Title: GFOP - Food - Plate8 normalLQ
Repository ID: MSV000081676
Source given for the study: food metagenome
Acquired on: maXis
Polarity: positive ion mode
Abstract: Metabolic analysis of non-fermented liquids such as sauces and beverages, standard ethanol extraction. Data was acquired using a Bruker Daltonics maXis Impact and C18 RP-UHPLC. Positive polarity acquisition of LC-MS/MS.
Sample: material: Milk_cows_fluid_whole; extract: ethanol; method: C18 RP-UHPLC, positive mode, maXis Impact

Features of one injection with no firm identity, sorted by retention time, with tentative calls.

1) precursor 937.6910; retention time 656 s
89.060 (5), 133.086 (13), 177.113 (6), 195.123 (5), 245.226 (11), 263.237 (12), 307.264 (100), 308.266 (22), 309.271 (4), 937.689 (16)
By mass alone: 133.086 C6H13O3+, 89.060 C4H9O2+.

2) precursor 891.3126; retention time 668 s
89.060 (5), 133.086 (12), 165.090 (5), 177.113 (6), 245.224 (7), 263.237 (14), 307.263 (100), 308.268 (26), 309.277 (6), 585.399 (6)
By mass alone: 133.086 C6H13O3+, 89.060 C4H9O2+.

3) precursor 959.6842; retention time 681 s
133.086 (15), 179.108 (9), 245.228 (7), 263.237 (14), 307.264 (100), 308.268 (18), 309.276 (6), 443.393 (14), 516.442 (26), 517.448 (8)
By mass alone: 133.086 C6H13O3+.

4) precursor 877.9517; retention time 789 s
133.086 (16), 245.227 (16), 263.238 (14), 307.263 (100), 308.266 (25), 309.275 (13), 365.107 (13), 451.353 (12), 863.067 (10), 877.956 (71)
By mass alone: 133.086 C6H13O3+. Possible markers: 133.086 (polyethylene glycol unit).

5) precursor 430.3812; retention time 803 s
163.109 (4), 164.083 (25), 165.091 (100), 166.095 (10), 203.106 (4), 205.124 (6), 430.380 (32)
Ranked ion formulas (unconfirmed): C25H53NO2P+, score 0.12.
